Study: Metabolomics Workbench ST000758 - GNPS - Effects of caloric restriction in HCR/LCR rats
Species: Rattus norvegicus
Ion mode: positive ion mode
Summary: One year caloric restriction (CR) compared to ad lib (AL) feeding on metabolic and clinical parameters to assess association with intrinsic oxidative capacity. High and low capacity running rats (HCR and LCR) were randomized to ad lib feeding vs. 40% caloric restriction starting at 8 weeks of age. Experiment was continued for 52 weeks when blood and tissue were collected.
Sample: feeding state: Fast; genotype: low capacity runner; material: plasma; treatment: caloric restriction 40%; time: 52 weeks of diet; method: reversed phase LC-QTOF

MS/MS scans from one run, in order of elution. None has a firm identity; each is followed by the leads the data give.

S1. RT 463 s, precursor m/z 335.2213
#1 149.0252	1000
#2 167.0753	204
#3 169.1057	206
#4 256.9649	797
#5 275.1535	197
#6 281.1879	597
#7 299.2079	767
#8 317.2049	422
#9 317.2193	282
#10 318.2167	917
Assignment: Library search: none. No confident formula.

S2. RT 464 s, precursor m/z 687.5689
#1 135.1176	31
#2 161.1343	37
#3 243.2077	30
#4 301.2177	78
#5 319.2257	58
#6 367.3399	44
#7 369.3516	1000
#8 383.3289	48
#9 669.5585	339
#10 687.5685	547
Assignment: Likely formula C47H74O3 ([M+H]+, ion C47H75O3+). A better scan would help confirm this.

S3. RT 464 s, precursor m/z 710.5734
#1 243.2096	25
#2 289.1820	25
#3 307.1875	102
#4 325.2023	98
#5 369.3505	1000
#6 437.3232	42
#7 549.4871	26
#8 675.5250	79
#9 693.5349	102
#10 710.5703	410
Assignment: Ion formula probably C45H76NO5+.

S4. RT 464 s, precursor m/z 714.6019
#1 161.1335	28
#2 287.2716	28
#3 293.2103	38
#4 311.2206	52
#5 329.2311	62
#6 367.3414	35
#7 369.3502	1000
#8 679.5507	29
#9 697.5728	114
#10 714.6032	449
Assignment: Tentatively the lipid CE 18:2;O3 (C45H76O5, [M+NH4]+).

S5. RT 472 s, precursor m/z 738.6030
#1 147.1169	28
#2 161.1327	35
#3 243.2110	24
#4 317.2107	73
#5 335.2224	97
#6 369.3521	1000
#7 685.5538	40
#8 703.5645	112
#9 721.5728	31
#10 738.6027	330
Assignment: Tentatively CCCCCC(O)C=CC1C(O)CC(=O)C1CC=CCCCC(=O)OC1CCC2(C)C(=CCC3C2CCC2(C)C(C(C)CCCC(C)C)CCC32)C1 or a related isomer (C47H76O5, [M+NH4]+). Likely class: Steroids and steroid derivatives.
Structure candidates for C47H76O5 [M+NH4]+, most likely first: CCCCCC(O)C=CC1C(O)CC(=O)C1CC=CCCCC(=O)OC1CCC2(C)C(=CCC3C2CCC2(C)C(C(C)CCCC(C)C)CCC32)C1 (30%); something else (70%)

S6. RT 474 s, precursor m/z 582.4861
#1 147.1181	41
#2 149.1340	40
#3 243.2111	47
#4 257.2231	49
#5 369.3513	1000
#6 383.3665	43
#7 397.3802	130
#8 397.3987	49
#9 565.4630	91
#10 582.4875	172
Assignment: Likely formula C38H60O3 ([M+NH4]+, ion C38H64NO3+). Likely class: Steroids and steroid derivatives.
Structure candidates for C38H60O3 [M+NH4]+, most likely first: CC(C)CCCC(C)C1CCC2C3CC=C4CC(OC(=O)C56CC7CC(CC(C7)C5O)C6)CCC4(C)C3CCC12C (in silico) (7%); CCCCCCc1ccc(C(=O)OC2CCC3(C)C(=CCC4C3CCC3(C)C(C(C)CCCC(C)C)CCC43)C2)o1 (in silico) (4%); something else (89%)

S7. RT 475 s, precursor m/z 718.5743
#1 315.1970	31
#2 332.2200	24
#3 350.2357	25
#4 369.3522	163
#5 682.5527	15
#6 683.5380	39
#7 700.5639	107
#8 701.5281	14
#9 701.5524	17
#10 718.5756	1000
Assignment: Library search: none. No confident formula. Precursor loses NH3 to 701.5524, H2O to 700.5639, H2O + NH3 to 683.5380.

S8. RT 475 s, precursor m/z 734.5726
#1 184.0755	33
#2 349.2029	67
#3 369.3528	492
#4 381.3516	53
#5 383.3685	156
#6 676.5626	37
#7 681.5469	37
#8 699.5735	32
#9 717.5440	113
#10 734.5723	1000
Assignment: Ion formula probably C45H77NNaO5+. This ion alone may not settle the call.

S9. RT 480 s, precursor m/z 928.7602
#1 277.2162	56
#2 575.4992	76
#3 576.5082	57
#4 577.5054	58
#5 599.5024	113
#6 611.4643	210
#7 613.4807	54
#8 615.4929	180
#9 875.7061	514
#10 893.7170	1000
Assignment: Ion formula probably C57H102NO8+.

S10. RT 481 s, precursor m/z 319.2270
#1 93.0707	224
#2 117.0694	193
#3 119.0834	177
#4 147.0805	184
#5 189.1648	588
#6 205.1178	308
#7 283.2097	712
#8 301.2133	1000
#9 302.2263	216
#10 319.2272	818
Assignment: The ion is C20H31O3+. A better scan would help confirm this.

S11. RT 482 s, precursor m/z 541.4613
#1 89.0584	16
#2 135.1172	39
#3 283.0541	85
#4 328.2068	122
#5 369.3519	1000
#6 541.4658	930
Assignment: Likely formula C36H60O3 ([M+H]+, ion C36H61O3+). Likely class: Steroids and steroid derivatives.
Structure candidates for C36H60O3 [M+H]+, most likely first: CC(C)CCCC(C)C1CCC2C3CC=C4CC(OC(=O)CCCCCCCC=O)CCC4(C)C3CCC12C (18%); CC(=O)CCCCCCC(=O)OC1CCC2(C)C(=CCC3C2CCC2(C)C(C(C)CCCC(C)C)CCC32)C1 (7%); something else (75%)

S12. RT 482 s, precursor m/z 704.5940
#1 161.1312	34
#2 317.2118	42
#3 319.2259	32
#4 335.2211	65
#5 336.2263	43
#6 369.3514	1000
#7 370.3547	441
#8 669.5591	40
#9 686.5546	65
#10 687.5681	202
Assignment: Ion formula probably C47H78NO3+.

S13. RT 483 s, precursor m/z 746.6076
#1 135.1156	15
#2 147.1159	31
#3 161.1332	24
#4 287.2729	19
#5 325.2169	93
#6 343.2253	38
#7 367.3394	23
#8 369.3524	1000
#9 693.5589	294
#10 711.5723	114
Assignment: Likely the lipid CE 22:6;O2 (C49H76O4, [M+NH4]+).

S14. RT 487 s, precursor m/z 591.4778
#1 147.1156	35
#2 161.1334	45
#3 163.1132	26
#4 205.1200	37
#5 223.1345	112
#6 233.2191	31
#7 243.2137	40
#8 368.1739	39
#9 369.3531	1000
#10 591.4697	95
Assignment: Ion formula probably C40H63O3+. This ion alone may not settle the call.

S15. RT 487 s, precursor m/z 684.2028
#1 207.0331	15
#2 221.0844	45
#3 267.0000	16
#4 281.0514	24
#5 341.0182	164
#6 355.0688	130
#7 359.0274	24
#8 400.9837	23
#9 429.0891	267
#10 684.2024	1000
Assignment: Likely siloxane background ion.

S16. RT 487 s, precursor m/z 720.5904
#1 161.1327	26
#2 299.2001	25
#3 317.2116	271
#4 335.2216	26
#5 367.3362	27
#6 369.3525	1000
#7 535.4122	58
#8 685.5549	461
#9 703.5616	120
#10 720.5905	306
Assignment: [M+NH4]+ of C47H74O4; best candidate, uncertain: CCCCCC(O)C=CC1C(=O)C=CC1CC=CCCCC(=O)OC1CCC2(C)C(=CCC3C2CCC2(C)C(C(C)CCCC(C)C)CCC32)C1. Likely class: Steroids and steroid derivatives.
Structure candidates for C47H74O4 [M+NH4]+, most likely first: CCCCCC(O)C=CC1C(=O)C=CC1CC=CCCCC(=O)OC1CCC2(C)C(=CCC3C2CCC2(C)C(C(C)CCCC(C)C)CCC32)C1 (60%); something else (40%)

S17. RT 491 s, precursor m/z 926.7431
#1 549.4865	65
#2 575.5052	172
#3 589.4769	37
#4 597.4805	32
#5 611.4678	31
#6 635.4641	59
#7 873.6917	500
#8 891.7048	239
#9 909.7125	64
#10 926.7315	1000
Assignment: Ion formula probably C57H100NO8+.

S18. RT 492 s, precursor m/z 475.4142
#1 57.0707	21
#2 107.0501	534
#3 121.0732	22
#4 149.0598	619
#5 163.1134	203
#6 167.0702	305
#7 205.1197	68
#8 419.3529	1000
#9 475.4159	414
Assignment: Tentatively octadecyl 3-(3-tert-butyl-4-hydroxyphenyl)propanoate, CCCCCCCCCCCCCCCCCCOC(=O)CCc1ccc(O)c(C(C)(C)C)c1 or a related isomer (C31H54O3, [M+H]+). Likely class: Fatty Acyls.
Structure candidates for C31H54O3 [M+H]+, most likely first: octadecyl 3-(3-tert-butyl-4-hydroxyphenyl)propanoate, CCCCCCCCCCCCCCCCCCOC(=O)CCc1ccc(O)c(C(C)(C)C)c1 (58%); tetradecyl 3-(3,5-ditert-butyl-4-hydroxyphenyl)propanoate, CCCCCCCCCCCCCCOC(=O)CCc1cc(C(C)(C)C)c(O)c(C(C)(C)C)c1 (6%); octadecan-2-yl 3-(3-tert-butyl-4-hydroxyphenyl)propanoate, CCCCCCCCCCCCCCCCC(C)OC(=O)CCc1ccc(O)c(C(C)(C)C)c1 (4%); octadecyl 3-(2-tert-butyl-4-hydroxyphenyl)propanoate, CCCCCCCCCCCCCCCCCCOC(=O)CCc1ccc(O)cc1C(C)(C)C (4%); something else (28%)

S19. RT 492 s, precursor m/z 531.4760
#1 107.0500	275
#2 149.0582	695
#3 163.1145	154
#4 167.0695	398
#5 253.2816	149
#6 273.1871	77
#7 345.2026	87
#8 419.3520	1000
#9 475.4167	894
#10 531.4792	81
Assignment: [M+H]+ of C35H62O3; probably Irganox 1076, CCCCCCCCCCCCCCCCCCOC(=O)CCc1cc(C(C)(C)C)c(O)c(C(C)(C)C)c1 or a near isomer. Likely class: Fatty Acyls.
Structure candidates for C35H62O3 [M+H]+, most likely first: Irganox 1076, CCCCCCCCCCCCCCCCCCOC(=O)CCc1cc(C(C)(C)C)c(O)c(C(C)(C)C)c1 (76%); something else (24%)

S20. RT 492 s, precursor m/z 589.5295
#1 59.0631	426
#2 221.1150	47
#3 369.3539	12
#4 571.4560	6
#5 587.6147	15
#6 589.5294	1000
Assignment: The ion is C37H69N2O3+. This ion alone may not settle the call.

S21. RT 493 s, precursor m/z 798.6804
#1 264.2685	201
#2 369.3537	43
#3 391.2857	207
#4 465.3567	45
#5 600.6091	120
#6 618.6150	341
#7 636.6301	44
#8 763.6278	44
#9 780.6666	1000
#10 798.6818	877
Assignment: The ion is C47H92NO8+. A better scan would help confirm this.

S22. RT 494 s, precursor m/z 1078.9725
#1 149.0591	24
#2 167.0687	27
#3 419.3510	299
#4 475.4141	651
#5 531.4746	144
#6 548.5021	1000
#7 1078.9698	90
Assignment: Ion formula probably C70H128NO6+. This ion alone may not settle the call. Some main peaks are unassigned, so the spectrum may be mixed.

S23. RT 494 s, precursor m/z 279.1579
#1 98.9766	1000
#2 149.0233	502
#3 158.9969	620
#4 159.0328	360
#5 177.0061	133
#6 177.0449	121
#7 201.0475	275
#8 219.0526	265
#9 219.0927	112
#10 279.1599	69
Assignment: Likely calcium adduct ion: CaC10H27N2O4+.

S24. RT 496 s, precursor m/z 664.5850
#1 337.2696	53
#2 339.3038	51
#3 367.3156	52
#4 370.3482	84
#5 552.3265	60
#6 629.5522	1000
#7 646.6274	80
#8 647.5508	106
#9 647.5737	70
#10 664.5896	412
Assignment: Ion formula probably C41H78NO5+.

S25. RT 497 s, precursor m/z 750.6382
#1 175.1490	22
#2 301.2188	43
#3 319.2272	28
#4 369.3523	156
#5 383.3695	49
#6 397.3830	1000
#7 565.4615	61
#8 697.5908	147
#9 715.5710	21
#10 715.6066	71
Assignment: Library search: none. Tentative formulas, best first: C49H84NO4+ (score 0.55, explains 84%). Top candidate: [M+NH4]+ of C49H80O4.

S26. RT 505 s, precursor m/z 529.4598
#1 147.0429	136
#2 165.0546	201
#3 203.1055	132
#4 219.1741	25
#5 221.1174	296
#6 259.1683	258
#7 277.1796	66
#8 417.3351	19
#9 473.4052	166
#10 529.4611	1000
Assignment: Tentatively CCCCCCCCCCCCCCCCCCOC(=O)C=Cc1cc(C(C)(C)C)c(O)c(C(C)(C)C)c1 or a related isomer (C35H60O3, [M+H]+).
Structure candidates for C35H60O3 [M+H]+, most likely first: CCCCCCCCCCCCCCCCCCOC(=O)C=Cc1cc(C(C)(C)C)c(O)c(C(C)(C)C)c1 (67%); something else (33%)

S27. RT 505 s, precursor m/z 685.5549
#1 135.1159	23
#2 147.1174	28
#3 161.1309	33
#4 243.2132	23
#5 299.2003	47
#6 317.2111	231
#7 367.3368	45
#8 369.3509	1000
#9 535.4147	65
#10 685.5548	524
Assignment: Ion formula probably C47H73O3+.
Structure candidates, most likely first: CCCCCC(O)C=CC1C(=O)C=CC1CC=CCCCC(=O)OC1CCC2(C)C(=CCC3C2CCC2(C)C(C(C)CCCC(C)C)CCC32)C1 as [M+H-H2O]+ (12%); CCCCCC=CC=C1C(=O)C=CC1CC=CCCCC(=O)OC1CCC2(C)C(=CCC3C2CCC2(C)C(C(C)CCCC(C)C)CCC32)C1 as [M+H]+ (in silico) (5%); CCCCCC(O)C=CC1C(O)CC(=O)C1CC=CCCCC(=O)OC1CCC2(C)C(=CCC3C2CCC2(C)C(C(C)CCCC(C)C)CCC32)C1 as [M+H-2H2O]+ (5%); something else (78%)

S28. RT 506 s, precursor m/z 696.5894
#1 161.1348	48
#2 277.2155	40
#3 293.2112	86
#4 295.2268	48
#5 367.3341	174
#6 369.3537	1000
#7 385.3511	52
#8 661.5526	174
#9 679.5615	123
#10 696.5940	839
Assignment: Likely the lipid CE 18:3;O2 (C45H74O4, [M+NH4]+). A better scan would help confirm this.

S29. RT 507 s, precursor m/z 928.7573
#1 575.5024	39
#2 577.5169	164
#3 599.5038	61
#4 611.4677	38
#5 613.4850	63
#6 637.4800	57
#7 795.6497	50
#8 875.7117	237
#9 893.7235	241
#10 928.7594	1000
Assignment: Ion formula probably C57H102NO8+.

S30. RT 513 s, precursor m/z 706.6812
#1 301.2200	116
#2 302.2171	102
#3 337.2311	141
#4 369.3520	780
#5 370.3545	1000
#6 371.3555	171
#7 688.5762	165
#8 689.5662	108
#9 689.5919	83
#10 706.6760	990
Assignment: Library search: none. Tentative formulas, best first: C44H88N3O3+ (score 0.32, explains 56%).

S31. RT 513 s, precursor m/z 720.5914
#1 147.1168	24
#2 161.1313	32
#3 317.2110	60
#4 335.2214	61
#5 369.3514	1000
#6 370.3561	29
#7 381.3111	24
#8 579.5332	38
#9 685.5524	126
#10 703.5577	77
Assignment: [M+NH4]+ of C47H74O4; best candidate, uncertain: CCCCCC(O)C=CC1C(=O)C=CC1CC=CCCCC(=O)OC1CCC2(C)C(=CCC3C2CCC2(C)C(C(C)CCCC(C)C)CCC32)C1. Likely class: Steroids and steroid derivatives.
Structure candidates for C47H74O4 [M+NH4]+, most likely first: CCCCCC(O)C=CC1C(=O)C=CC1CC=CCCCC(=O)OC1CCC2(C)C(=CCC3C2CCC2(C)C(C(C)CCCC(C)C)CCC32)C1 (61%); something else (39%)

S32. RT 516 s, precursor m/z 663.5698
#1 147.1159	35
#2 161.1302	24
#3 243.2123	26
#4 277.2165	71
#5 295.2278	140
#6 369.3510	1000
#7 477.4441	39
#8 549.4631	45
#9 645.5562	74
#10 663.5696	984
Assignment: Likely formula C45H74O3 ([M+H]+, ion C45H75O3+). Likely class: Steroids and steroid derivatives.
Structure candidates for C45H74O3 [M+H]+, most likely first: CCCCCc1oc(CCCCCCC(=O)OC2CCC3(C)C(=CCC4C3CCC3(C)C(C(C)CCCC(C)C)CCC43)C2)c(C)c1C (14%); something else (86%)

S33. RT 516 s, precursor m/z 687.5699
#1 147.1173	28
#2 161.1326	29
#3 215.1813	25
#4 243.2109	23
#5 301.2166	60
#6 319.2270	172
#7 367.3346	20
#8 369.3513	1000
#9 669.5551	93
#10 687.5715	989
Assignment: Ion formula probably C47H75O3+. This ion alone may not settle the call.

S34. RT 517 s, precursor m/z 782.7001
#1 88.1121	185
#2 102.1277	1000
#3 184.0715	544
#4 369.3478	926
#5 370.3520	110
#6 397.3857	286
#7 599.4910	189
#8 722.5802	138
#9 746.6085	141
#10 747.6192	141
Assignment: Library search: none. No confident formula. Fragments with one fitting formula: 102.1277 C6H16N+, 88.1121 C5H14N+.
